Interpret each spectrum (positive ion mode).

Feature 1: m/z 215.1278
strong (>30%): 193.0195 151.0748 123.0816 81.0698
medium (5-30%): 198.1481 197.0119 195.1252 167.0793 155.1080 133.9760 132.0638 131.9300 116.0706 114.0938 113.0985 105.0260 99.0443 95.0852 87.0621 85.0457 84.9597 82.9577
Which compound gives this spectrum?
Main product ions: 151.0748 C9H11O2+, 95.0852 C7H11+, 81.0698 C6H9+. Best ion formula, uncertain: C11H19O4+. Much of the strong signal is not assigned to this ion. Eluted at 177 s.

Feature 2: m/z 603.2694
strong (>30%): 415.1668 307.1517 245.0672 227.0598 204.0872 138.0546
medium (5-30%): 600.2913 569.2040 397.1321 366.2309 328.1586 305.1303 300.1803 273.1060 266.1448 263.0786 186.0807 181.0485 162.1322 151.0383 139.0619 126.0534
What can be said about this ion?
Fragments with one fitting formula: 139.0619 C5H7N4O+, 138.0546 C7H8NO2+. Eluted at 180 s.

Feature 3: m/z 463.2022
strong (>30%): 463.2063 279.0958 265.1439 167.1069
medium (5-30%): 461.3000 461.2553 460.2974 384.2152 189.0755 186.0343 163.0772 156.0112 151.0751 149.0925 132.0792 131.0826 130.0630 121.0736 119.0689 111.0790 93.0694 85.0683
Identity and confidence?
Fragments with one fitting formula: 167.1069 C10H15O2+, 149.0925 C5H13N2O3+, 93.0694 C7H9+. Eluted at 183 s.

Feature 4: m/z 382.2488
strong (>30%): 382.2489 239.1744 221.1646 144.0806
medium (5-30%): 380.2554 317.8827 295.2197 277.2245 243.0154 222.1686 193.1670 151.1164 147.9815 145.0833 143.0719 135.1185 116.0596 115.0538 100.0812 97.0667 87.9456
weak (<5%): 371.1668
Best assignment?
Fragments with one fitting formula: 144.0806 C10H10N+, 115.0538 C9H7+. Eluted at 195 s.

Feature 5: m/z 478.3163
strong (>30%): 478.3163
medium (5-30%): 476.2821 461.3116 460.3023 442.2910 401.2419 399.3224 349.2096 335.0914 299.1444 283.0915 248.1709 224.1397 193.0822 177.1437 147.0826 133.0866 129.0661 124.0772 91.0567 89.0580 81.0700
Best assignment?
Best ion formula, uncertain: C27H44NO6+. Eluted at 195 s.

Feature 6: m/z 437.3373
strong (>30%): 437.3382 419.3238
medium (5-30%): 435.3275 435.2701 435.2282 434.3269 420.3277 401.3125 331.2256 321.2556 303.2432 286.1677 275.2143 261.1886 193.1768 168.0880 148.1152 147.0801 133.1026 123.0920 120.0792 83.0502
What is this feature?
Fragments with one fitting formula: 168.0880 C6H10N5O+, 147.0801 C10H11O+, 123.0920 C7H11N2+. Eluted at 225 s.

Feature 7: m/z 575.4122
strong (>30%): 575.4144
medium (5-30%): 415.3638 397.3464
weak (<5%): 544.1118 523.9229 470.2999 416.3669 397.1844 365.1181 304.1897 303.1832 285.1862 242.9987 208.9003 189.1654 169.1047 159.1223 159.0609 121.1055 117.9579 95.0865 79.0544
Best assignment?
Best ion formula, uncertain: C29H60NaO9+. This ion alone may not settle the call. Eluted at 386 s.

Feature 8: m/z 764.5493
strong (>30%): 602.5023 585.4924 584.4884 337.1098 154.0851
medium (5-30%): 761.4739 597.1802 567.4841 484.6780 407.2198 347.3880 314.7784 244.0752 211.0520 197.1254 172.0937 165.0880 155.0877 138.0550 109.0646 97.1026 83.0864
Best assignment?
Fragments with one fitting formula: 138.0550 C7H8NO2+, 109.0646 C7H9O+. Eluted at 460 s.

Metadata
Species: Homo sapiens
Mass spectrometer: maXis
Study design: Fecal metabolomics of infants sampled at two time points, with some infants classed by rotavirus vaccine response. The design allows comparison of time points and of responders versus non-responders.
Sample: extract: ethanol extraction; recent antibiotic use: <1 week; material: stool
Project: CMI - UVA Fecal Metabolomics 10.11.2018
